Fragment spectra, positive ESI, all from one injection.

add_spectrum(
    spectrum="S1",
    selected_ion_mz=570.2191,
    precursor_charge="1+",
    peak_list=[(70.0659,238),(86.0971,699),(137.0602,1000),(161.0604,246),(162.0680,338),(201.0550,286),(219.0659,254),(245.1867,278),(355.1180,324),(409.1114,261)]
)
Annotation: Fragments with one fitting formula: 86.0971 C5H12N+, 70.0659 C4H8N+. Possible markers: 86.0971 (leucine or isoleucine immonium), 70.0659 (proline immonium). RT 7.5 min.

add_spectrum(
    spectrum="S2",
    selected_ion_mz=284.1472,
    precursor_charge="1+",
    peak_list=[(70.0660,158,"C4H8N+"),(85.0290,171,"C4H5O2+"),(89.0605,156,"C4H9O2+"),(127.0398,168,"C6H7O3+"),(137.0602,203,"C8H9O2+"),(161.0600,333,"C10H9O2+"),(181.0503,271),(225.0918,150),(253.0868,415),(284.1474,1000,"C12H23NNaO5+ precursor")]
)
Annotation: Ion formula probably C12H23NNaO5+. This ion alone may not settle the call. Confidence 0.85. RT 7.5 min.

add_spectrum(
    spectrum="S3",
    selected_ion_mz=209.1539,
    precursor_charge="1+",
    peak_list=[(81.0706,576,"C6H9+"),(83.0498,449,"C5H7O+"),(93.0705,548,"C7H9+"),(107.0860,534,"C8H11+"),(149.0601,507),(149.0965,494,"C10H13O+ (C3H8O lost)"),(164.0708,875),(191.1434,508,"C13H19O+ (H2O lost)"),(192.0658,1000),(209.1541,627,"C13H21O2+ precursor")]
)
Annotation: C13H21O2+; most likely C13H20O2 as [M+H]+. No structure assigned. Confidence 0.83. RT 7.7 min.

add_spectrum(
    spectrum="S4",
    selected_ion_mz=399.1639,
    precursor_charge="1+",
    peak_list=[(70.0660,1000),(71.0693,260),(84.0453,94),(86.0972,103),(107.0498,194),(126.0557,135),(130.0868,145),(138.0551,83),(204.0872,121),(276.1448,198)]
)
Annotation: Fragments with one fitting formula: 130.0868 C6H12NO2+, 126.0557 C6H8NO2+, 107.0498 C7H7O+, 86.0972 C5H12N+, 84.0453 C4H6NO+, 70.0660 C4H8N+. Possible markers: 70.0660 (proline immonium). RT 7.7 min.

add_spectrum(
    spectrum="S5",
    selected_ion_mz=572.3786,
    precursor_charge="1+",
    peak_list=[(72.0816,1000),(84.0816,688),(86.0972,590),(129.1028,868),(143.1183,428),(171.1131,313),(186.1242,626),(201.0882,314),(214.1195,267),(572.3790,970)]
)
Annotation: Fragments with one fitting formula: 143.1183 C7H15N2O+, 129.1028 C6H13N2O+, 86.0972 C5H12N+, 84.0816 C5H10N+, 72.0816 C4H10N+. Possible markers: 86.0972 (leucine or isoleucine immonium), 84.0816 (lysine or pipecolate immonium). RT 7.8 min.

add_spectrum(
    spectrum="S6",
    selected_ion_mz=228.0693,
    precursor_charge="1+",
    peak_list=[(69.0705,318,"C5H9+"),(70.0659,734,"C4H8N+"),(81.0343,664,"C5H5O+"),(86.0971,444),(96.0450,345,"C5H6NO+"),(100.1129,425),(101.1159,276),(107.0498,994,"C7H7O+"),(109.0288,433,"C6H5O2+"),(127.0395,1000,"C6H7O3+")]
)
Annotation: [M+H]+ of C10H13NO3S; probably 2-[(2-hydroxyphenyl)methylamino]-3-sulfanylpropanoic acid, O=C(O)C(CS)NCc1ccccc1O or a near isomer. Confidence 0.76. RT 7.5 min.
Structure candidates for C10H13NO3S [M+H]+, most likely first: 2-[(2-hydroxyphenyl)methylamino]-3-sulfanylpropanoic acid, O=C(O)C(CS)NCc1ccccc1O (22%); other (78%)

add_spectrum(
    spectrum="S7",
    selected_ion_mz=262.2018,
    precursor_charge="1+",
    peak_list=[(70.0660,400,"C4H8N+"),(85.0290,213,"C4H5O2+"),(111.0445,246,"C6H7O2+"),(112.0764,590,"C6H10NO+"),(130.0656,297),(136.0622,884),(162.0415,583),(202.1804,381,"C11H24NO2+ (C2H4O2 lost)"),(244.1909,273),(262.2021,1000,"C13H28NO4+ precursor")]
)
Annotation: Ion formula probably C13H28NO4+. This ion alone may not settle the call. Confidence 0.77. RT 7.7 min.

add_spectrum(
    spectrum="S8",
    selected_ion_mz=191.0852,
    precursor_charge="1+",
    peak_list=[(72.0452,310,"C3H6NO+"),(78.0380,194,"C2H8NS+"),(103.0219,771,"C4H7OS+ (C3H8N2O lost)"),(105.0705,310),(114.0555,1000,"C5H8NO2+ (C2H7NS lost)"),(119.0861,308),(120.0483,800,"C4H10NOS+ (C3H5NO lost)"),(133.0654,308),(149.0748,519,"C5H13N2OS+ (C2H2O lost)"),(191.0849,551,"C7H15N2O2S+ precursor")]
)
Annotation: C7H15N2O2S+; most likely C7H14N2O2S as [M+H]+. No structure assigned. Likely class: Carboxylic acids and derivatives. Confidence 0.86. RT 7.5 min.
Structure candidates for C7H14N2O2S [M+H]+, most likely first: S-[2-(3-aminopropanoylamino)ethyl] ethanethioate, CC(=O)SCCNC(=O)CCN (30%); CC(=O)NCCC(=O)SCCN (in silico) (4%); other (66%)

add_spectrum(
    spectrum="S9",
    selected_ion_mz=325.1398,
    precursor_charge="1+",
    peak_list=[(69.0344,304,"C4H5O+"),(85.0292,969,"C4H5O2+"),(105.0705,1000,"C8H9+"),(107.0499,345,"C7H7O+"),(145.0502,362,"C6H9O4+"),(163.0607,305,"C6H11O5+"),(191.0818,770,"C10H11N2O2+"),(240.0660,552,"C14H10NO3+ (CH11NO3 lost)"),(308.1507,607),(325.1411,366,"C15H21N2O6+ precursor")]
)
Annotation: C15H21N2O6+; most likely C15H20N2O6 as [M+H]+. No structure assigned. Confidence 0.77. RT 7.6 min.

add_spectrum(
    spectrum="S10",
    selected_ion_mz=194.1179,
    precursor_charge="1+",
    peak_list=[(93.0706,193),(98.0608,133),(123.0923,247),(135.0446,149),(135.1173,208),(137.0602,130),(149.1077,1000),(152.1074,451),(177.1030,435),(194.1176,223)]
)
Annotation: C11H16NO2+; most likely C11H15NO2 as [M+H]+. No structure assigned. RT 7.6 min.

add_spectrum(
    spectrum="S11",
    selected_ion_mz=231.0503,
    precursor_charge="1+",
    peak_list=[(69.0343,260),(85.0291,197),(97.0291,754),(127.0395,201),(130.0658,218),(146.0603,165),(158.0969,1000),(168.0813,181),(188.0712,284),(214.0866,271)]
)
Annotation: The ion is C9H11O7+. This scan alone may not settle the call. Some main peaks are unassigned, so the spectrum may be mixed. RT 7.5 min.

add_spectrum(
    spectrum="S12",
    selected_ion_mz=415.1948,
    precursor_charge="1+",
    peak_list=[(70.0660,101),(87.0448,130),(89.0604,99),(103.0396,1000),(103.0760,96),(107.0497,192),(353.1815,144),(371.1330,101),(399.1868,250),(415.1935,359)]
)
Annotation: Fragments with one fitting formula: 107.0497 C7H7O+, 103.0760 C5H11O2+, 103.0396 C4H7O3+, 89.0604 C4H9O2+, 87.0448 C4H7O2+, 70.0660 C4H8N+. RT 7.7 min.

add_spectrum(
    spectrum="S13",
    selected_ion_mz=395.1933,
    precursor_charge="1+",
    peak_list=[(70.0660,451,"C4H8N+"),(72.0816,57,"C4H10N+"),(74.0721,110),(91.0550,79,"C7H7+"),(115.0871,134,"C5H11N2O+"),(116.0712,215,"C5H10NO2+"),(117.0703,58,"C9H9+"),(144.1135,72,"C6H14N3O+"),(189.1351,448,"C7H17N4O2+"),(395.1935,1000,"C18H27N4O6+ precursor")]
)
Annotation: C18H27N4O6+; most likely C18H26N4O6 as [M+H]+. No structure assigned. Confidence 0.79. RT 7.5 min.

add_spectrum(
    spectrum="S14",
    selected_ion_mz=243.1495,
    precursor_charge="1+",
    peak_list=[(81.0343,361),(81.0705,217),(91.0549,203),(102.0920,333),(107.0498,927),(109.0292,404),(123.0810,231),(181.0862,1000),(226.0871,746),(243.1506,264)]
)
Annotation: The ion is C15H19N2O+. This scan alone may not settle the call. RT 7.8 min.

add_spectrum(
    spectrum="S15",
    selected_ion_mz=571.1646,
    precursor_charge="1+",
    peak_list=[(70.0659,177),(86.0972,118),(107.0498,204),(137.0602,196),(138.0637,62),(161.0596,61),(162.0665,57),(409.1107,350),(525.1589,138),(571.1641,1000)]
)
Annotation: Fragments with one fitting formula: 107.0498 C7H7O+, 86.0972 C5H12N+, 70.0659 C4H8N+. Possible markers: 86.0972 (leucine or isoleucine immonium), 70.0659 (proline immonium). RT 7.6 min.

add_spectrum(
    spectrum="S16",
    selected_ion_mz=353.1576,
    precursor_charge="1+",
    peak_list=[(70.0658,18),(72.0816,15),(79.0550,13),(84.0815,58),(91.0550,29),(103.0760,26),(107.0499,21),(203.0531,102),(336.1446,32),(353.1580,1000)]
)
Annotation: Fragments with one fitting formula: 107.0499 C7H7O+, 103.0760 C5H11O2+, 91.0550 C7H7+, 84.0815 C5H10N+, 79.0550 C6H7+, 72.0816 C4H10N+, 70.0658 C4H8N+. Possible markers: 91.0550 (benzyl or tropylium), 84.0815 (lysine or pipecolate immonium), 70.0658 (proline immonium). RT 7.7 min.

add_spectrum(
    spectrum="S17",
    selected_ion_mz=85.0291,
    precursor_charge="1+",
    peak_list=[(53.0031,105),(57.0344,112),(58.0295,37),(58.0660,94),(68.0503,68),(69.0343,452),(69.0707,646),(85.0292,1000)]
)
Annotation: Ion formula probably C4H5O2+. RT 7.5 min.

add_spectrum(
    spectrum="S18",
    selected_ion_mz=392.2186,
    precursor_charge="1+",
    peak_list=[(70.0660,1000,"C4H8N+"),(86.0972,124,"C5H12N+"),(149.0238,84,"C8H5O3+"),(150.0274,55),(183.1500,56,"C10H19N2O+"),(211.1447,91,"C11H19N2O2+"),(264.1243,43,"C14H18NO4+"),(279.1349,317,"C14H19N2O4+"),(392.2195,364,"C20H30N3O5+ precursor")]
)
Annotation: [M+H]+ of C20H29N3O5; a weak lead is Ile-Pro-Tyr, CCC(C)C(N)C(=O)N1CCCC1C(=O)NC(Cc1ccc(O)cc1)C(=O)O or something close to it. Confidence 0.53. RT 7.7 min.
Structure candidates for C20H29N3O5 [M+H]+, most likely first: Ile-Pro-Tyr, CCC(C)C(N)C(=O)N1CCCC1C(=O)NC(Cc1ccc(O)cc1)C(=O)O (29%); Leu-Pro-Tyr, CC(C)CC(N)C(=O)N1CCCC1C(=O)NC(Cc1ccc(O)cc1)C(=O)O (15%); other (56%)

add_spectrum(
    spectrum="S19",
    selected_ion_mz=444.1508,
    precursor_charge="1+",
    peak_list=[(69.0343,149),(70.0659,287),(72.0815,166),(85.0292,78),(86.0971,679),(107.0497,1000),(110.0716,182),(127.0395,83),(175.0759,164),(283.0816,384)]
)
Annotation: Fragments with one fitting formula: 127.0395 C6H7O3+, 110.0716 C5H8N3+, 107.0497 C7H7O+, 86.0971 C5H12N+, 85.0292 C4H5O2+, 72.0815 C4H10N+, 70.0659 C4H8N+, 69.0343 C4H5O+. Possible markers: 110.0716 (histidine immonium), 86.0971 (leucine or isoleucine immonium), 70.0659 (proline immonium). RT 7.5 min.

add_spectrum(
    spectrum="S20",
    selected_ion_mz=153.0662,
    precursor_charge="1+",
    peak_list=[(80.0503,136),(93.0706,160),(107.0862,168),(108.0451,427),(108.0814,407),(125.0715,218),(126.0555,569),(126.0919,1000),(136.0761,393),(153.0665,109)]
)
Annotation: The ion is C7H9N2O2+. Some main peaks are unassigned, so the spectrum may be mixed. RT 7.7 min.

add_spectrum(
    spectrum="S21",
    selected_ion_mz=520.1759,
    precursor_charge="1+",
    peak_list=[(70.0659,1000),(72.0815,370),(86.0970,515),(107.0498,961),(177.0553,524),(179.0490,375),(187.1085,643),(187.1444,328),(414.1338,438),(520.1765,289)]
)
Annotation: Fragments with one fitting formula: 107.0498 C7H7O+, 86.0970 C5H12N+, 72.0815 C4H10N+, 70.0659 C4H8N+. Possible markers: 86.0970 (leucine or isoleucine immonium), 70.0659 (proline immonium). Ranked ion formulas (unconfirmed): C24H30N3O8S+, score 0.49. RT 7.8 min.

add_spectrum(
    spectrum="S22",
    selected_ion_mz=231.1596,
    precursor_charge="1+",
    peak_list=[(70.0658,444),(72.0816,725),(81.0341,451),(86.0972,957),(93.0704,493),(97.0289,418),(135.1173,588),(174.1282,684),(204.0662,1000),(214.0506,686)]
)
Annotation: Fragments with one fitting formula: 174.1282 C12H16N+, 86.0972 C5H12N+, 72.0816 C4H10N+, 70.0658 C4H8N+. Possible markers: 86.0972 (leucine or isoleucine immonium), 70.0658 (proline immonium). RT 7.7 min.

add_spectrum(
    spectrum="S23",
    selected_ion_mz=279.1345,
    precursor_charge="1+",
    peak_list=[(70.0660,173,"C4H8N+"),(120.0813,424,"C8H10N+"),(136.0760,172,"C8H10NO+"),(138.0917,196,"C8H12NO+"),(149.0237,1000,"C8H5O3+"),(232.0973,110,"C13H14NO3+ (CH5NO lost)"),(233.1292,186,"C13H17N2O2+ (CH2O2 lost)"),(244.0974,343,"C14H14NO3+ (H2O + NH3 lost)"),(261.1238,198,"C14H17N2O3+ (H2O lost)"),(279.1351,466,"C14H19N2O4+ precursor")]
)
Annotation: Ion formula probably C14H19N2O4+. Confidence 0.77. RT 7.7 min.

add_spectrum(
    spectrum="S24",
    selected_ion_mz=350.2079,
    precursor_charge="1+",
    peak_list=[(86.0971,907,"C5H12N+"),(91.0549,367,"C7H7+"),(97.0291,260,"C5H5O2+"),(120.0813,1000,"C8H10N+"),(127.0396,123,"C6H7O3+"),(145.0649,130,"C10H9O+"),(179.0706,120,"C10H11O3+"),(233.1658,299,"C14H21N2O+"),(237.1242,209,"C12H17N2O3+"),(261.1602,328,"C15H21N2O2+ (C3H7NO2 lost)")]
)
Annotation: [M+H]+ of C18H27N3O4; a weak lead is Ile-Phe-Ala, CCC(C)C(N)C(=O)NC(Cc1ccccc1)C(=O)NC(C)C(=O)O or something close to it. Confidence 0.52. RT 7.6 min.
Structure candidates for C18H27N3O4 [M+H]+, most likely first: Ile-Phe-Ala, CCC(C)C(N)C(=O)NC(Cc1ccccc1)C(=O)NC(C)C(=O)O (29%); other (71%)

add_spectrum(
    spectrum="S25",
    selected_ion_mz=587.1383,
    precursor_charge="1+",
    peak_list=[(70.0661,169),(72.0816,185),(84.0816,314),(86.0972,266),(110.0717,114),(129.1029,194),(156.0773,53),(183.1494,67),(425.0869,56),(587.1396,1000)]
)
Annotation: Neutral losses: C6H10O5 to 425.0869. Fragments with one fitting formula: 156.0773 C6H10N3O2+, 129.1029 C6H13N2O+, 110.0717 C5H8N3+, 86.0972 C5H12N+, 84.0816 C5H10N+, 72.0816 C4H10N+. Possible markers: 110.0717 (histidine immonium), 86.0972 (leucine or isoleucine immonium), 84.0816 (lysine or pipecolate immonium). RT 7.7 min.

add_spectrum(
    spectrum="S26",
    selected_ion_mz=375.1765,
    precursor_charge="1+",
    peak_list=[(84.0816,80,"C5H10N+"),(107.0498,105,"C7H7O+"),(129.1025,85,"C6H13N2O+"),(137.0601,1000,"C8H9O2+"),(138.0552,353,"C7H8NO2+"),(168.0657,99,"C8H10NO3+"),(168.1105,80),(185.0715,129,"C11H9N2O+"),(186.0762,88,"C8H12NO4+"),(213.0663,125)]
)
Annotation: Ion formula probably C16H27N2O8+. The call may need more than this one scan. Confidence 0.55. RT 7.7 min.

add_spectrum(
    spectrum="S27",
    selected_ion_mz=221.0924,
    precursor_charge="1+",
    peak_list=[(58.0660,258,"C3H8N+"),(91.0550,479,"C7H7+"),(108.0814,281,"C7H10N+"),(119.0497,341,"C8H7O+"),(120.0814,427,"C8H10N+"),(130.0657,515,"C9H8N+ (C2H5NO3 lost)"),(158.0605,695,"C10H8NO+ (CH5NO2 lost)"),(175.0873,1000,"C10H11N2O+ (CH2O2 lost)"),(176.1439,614),(221.0939,382,"C11H13N2O3+ precursor")]
)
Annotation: C11H13N2O3+; most likely C11H12N2O3 as [M+H]+. No structure assigned. Confidence 0.83. RT 7.5 min.
Structure candidates for C11H12N2O3 [M+H]+, most likely first: Oxindolylalanine, NC(CC1C(=O)Nc2ccccc21)C(=O)O (41%); other (59%)

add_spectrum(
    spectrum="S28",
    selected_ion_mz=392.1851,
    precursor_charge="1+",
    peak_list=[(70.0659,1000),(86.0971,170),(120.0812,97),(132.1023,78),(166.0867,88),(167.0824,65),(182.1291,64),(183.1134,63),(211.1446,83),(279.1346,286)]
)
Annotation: Fragments with one fitting formula: 167.0824 C8H11N2O2+, 132.1023 C6H14NO2+, 120.0812 C8H10N+, 86.0971 C5H12N+, 70.0659 C4H8N+. Possible markers: 86.0971 (leucine or isoleucine immonium), 70.0659 (proline immonium). RT 7.7 min.

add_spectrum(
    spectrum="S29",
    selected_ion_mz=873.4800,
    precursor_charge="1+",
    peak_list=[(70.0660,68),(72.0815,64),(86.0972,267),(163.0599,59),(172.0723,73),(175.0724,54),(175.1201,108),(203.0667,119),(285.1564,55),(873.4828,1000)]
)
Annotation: Fragments with one fitting formula: 172.0723 C6H10N3O3+, 86.0972 C5H12N+, 72.0815 C4H10N+, 70.0660 C4H8N+. Possible markers: 86.0972 (leucine or isoleucine immonium), 70.0660 (proline immonium). RT 7.6 min.

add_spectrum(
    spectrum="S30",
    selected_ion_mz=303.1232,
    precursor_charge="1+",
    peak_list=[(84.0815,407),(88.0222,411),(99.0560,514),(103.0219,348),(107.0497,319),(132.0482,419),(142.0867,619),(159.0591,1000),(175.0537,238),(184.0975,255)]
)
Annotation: Fragments with one fitting formula: 142.0867 C7H12NO2+, 107.0497 C7H7O+, 99.0560 C4H7N2O+, 84.0815 C5H10N+. Possible markers: 84.0815 (lysine or pipecolate immonium). RT 7.5 min.

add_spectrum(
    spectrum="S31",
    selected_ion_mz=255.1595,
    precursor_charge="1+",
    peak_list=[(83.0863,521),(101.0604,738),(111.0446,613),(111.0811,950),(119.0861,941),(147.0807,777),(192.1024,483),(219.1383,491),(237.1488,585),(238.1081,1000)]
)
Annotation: Neutral losses: H2O to 237.1488, 2 H2O to 219.1383. Fragments with one fitting formula: 119.0861 C9H11+, 111.0811 C7H11O+, 111.0446 C6H7O2+, 101.0604 C5H9O2+, 83.0863 C6H11+. RT 7.5 min.

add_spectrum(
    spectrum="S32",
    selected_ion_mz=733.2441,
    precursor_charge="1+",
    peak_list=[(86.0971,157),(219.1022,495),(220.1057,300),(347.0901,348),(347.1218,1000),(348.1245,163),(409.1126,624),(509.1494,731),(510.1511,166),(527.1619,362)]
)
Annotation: Fragments with one fitting formula: 86.0971 C5H12N+. Possible markers: 86.0971 (leucine or isoleucine immonium). RT 7.5 min.

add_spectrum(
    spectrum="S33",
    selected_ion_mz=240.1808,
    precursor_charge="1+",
    peak_list=[(59.0501,789,"C3H7O+"),(82.0660,87),(93.0374,224),(96.0813,83),(103.0760,1000,"C5H11O2+"),(104.0794,79),(147.1020,144,"C7H15O3+ (C3H11NO2 lost)"),(195.1135,76),(212.1288,143),(223.1569,89)]
)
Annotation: [M+NH4]+ of C10H22O5; probably Tetraglyme, COCCOCCOCCOCCOC or a near isomer. Likely class: Organooxygen compounds. Confidence 0.84. RT 7.6 min.
Structure candidates for C10H22O5 [M+NH4]+, most likely first: Tetraglyme, COCCOCCOCCOCCOC (30%); other (70%)

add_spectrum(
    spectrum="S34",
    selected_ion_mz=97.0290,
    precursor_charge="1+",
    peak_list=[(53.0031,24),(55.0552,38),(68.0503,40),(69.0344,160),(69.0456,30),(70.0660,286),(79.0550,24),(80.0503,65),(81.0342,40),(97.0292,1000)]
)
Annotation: Neutral losses: CO to 69.0344. Fragments with one fitting formula: 81.0342 C5H5O+, 69.0344 C4H5O+. RT 7.5 min.

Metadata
Species: Cyrtopodium glutiniferum
Acquired on: Q Exactive Plus
Preparation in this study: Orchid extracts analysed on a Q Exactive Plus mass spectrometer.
Data set: Cyrtopodium glutiniferum Atlantic Forest
Accession: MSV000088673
